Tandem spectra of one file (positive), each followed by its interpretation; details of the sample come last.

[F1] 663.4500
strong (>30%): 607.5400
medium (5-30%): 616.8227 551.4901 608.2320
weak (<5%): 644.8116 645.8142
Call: Composition C42H64O4P+; not identified further. A better scan would help confirm this. Much of the strong signal is not assigned to this ion. Retention 3778 s.

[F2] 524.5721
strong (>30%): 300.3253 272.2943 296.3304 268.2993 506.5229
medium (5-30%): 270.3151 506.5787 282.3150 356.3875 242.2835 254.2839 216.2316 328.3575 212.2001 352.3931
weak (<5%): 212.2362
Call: Candidate ion formulas, none certain: C35H74NO+ 0.43. Retention 3778 s.

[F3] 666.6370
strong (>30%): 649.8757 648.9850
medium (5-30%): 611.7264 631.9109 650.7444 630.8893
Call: Ion formula probably C42H84NO4+. Much of the strong signal is not assigned to this ion. Retention 3789 s.

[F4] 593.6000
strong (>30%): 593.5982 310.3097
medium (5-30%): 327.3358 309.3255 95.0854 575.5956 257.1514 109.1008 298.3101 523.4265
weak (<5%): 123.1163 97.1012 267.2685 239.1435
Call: Ion formula probably C38H77N2O2+. A better scan would help confirm this. Estimated probability 0.65. Retention 3789 s.
Fragment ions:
  593.5982 C38H77N2O2+ (precursor)
  327.3358 C20H43N2O+
  310.3097 C20H40NO+
  309.3255 C20H41N2+
  298.3101 C19H40NO+
  123.1163 C9H15+
  109.1008 C8H13+
  95.0854 C7H11+
Candidates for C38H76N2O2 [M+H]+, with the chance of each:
  CCCCCCCCCCCCCCCCCC(=O)NCCNC(=O)CCCCCCCCCCCCCCCCC: 0.40
  not listed: 0.60

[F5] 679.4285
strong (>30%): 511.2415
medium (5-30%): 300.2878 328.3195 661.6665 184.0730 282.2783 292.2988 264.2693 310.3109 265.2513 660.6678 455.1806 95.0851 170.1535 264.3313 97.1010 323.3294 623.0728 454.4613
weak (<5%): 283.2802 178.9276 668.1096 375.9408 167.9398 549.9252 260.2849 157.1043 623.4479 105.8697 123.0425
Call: Low-mass fragments fit 97.1010 C7H13+, 95.0851 C7H11+. Retention 3792 s.

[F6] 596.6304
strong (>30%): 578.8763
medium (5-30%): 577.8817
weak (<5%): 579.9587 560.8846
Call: Likely inorganic or metal-containing ion. Estimated probability 0.80. Retention 3797 s.

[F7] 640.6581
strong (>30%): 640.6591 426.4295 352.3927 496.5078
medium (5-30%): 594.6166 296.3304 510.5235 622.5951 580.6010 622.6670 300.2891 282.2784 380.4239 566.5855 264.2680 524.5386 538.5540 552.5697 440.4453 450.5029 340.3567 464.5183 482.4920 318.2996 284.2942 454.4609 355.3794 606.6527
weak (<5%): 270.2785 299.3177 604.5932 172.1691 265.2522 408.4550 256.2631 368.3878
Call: Neutral losses: C2H6O to 594.6166. Candidate ion formulas, none certain: C41H86NO3+ 0.27. Retention 3799 s.

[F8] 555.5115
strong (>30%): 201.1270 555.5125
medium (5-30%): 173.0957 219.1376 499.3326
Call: Candidate ion formulas, none certain: C38H67O2+ 0.84. If C38H67O2+: main product ions: 219.1376 C14H19O2+, 201.1270 C14H17O+, 173.0957 C12H13O+. Retention 3804 s.

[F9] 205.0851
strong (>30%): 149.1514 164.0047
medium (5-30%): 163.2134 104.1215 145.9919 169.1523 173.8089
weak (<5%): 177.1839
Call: Ion formula probably C12H13O3+. Much of the strong signal is not assigned to this ion. Retention 3811 s.

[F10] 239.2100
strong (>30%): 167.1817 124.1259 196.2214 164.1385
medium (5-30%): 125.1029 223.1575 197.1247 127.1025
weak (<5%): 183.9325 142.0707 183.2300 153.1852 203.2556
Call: Composition C14H27N2O+; not identified further. A better scan would help confirm this. Much of the strong signal is not assigned to this ion. Retention 3816 s.

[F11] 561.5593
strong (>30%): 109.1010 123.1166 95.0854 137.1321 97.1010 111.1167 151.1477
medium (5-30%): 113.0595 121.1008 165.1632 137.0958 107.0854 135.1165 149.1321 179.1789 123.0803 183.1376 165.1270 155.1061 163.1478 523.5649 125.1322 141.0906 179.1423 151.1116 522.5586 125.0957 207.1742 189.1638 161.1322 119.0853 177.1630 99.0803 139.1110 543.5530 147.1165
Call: C38H73O2+; most likely C38H72O2 as [M+H]+. No structure assigned. Estimated probability 0.78. Retention 3819 s.
Fragment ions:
  207.1742 C14H23O+
  189.1638 C14H21+
  183.1376 C11H19O2+
  179.1789 C13H23+
  179.1423 C12H19O+
  177.1630 C13H21+
  165.1632 C12H21+
  165.1270 C11H17O+
  163.1478 C12H19+
  161.1322 C12H17+
  155.1061 C9H15O2+
  151.1477 C11H19+
  151.1116 C10H15O+
  149.1321 C11H17+
  147.1165 C11H15+
  141.0906 C8H13O2+
  139.1110 C9H15O+
  137.1321 C10H17+
  137.0958 C9H13O+
  135.1165 C10H15+
  125.1322 C9H17+
  125.0957 C8H13O+
  123.1166 C9H15+
  123.0803 C8H11O+
  121.1008 C9H13+
  119.0853 C9H11+
  113.0595 C6H9O2+
  111.1167 C8H15+
  109.1010 C8H13+
  107.0854 C8H11+
  99.0803 C6H11O+
  97.1010 C7H13+
  95.0854 C7H11+

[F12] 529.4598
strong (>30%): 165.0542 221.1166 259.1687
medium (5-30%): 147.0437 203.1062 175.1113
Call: [M+H]+ of C35H60O3; a weak lead is CCCCCCCCCCCCCCCCCCOC(=O)C=Cc1cc(C(C)(C)C)c(O)c(C(C)(C)C)c1 or something close to it. Likely class: Fatty Acyls. Estimated probability 0.70. Retention 3821 s.
Fragment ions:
  259.1687 C17H23O2+
  221.1166 C13H17O3+
  203.1062 C13H15O2+
  175.1113 C12H15O+
  165.0542 C9H9O3+
  147.0437 C9H7O2+
Candidates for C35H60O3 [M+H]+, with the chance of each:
  CCCCCCCCCCCCCCCCCCOC(=O)C=Cc1cc(C(C)(C)C)c(O)c(C(C)(C)C)c1: 0.70
  not listed: 0.30

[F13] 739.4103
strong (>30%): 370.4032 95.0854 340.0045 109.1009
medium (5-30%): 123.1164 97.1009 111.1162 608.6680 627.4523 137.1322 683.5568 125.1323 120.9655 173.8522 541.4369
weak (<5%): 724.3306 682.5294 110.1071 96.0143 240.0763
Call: Low-mass fragments fit 137.1322 C10H17+, 125.1323 C9H17+, 123.1164 C9H15+, 111.1162 C8H15+, 109.1009 C8H13+, 97.1009 C7H13+, 95.0854 C7H11+. Retention 3826 s.

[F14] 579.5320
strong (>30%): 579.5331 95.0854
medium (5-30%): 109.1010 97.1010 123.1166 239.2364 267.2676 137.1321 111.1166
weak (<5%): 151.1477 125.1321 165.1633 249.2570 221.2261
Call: Ion formula probably C37H71O4+. Retention 3831 s.
Fragment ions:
  579.5331 C37H71O4+ (precursor)
  267.2676 C18H35O+
  249.2570 C18H33+
  239.2364 C16H31O+
  221.2261 C16H29+
  165.1633 C12H21+
  151.1477 C11H19+
  137.1321 C10H17+
  125.1321 C9H17+
  123.1166 C9H15+
  111.1166 C8H15+
  109.1010 C8H13+
  97.1010 C7H13+
  95.0854 C7H11+

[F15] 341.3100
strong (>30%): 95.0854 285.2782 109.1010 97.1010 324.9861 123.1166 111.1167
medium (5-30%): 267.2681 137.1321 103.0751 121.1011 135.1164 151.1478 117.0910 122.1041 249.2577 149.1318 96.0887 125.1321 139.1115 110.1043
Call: Low-mass fragments fit 137.1321 C10H17+, 135.1164 C10H15+, 125.1321 C9H17+, 123.1166 C9H15+, 121.1011 C9H13+, 111.1167 C8H15+, 109.1010 C8H13+, 97.1010 C7H13+, 95.0854 C7H11+. Retention 3833 s.

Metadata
Source: Homo sapiens
Acquired on: LTQ Orbitrap Velos
Method: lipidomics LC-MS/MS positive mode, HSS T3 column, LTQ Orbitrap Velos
Treatment: icMERS-CoV infection
Material: primary human airway epithelial cells
Time: 12 h
Project: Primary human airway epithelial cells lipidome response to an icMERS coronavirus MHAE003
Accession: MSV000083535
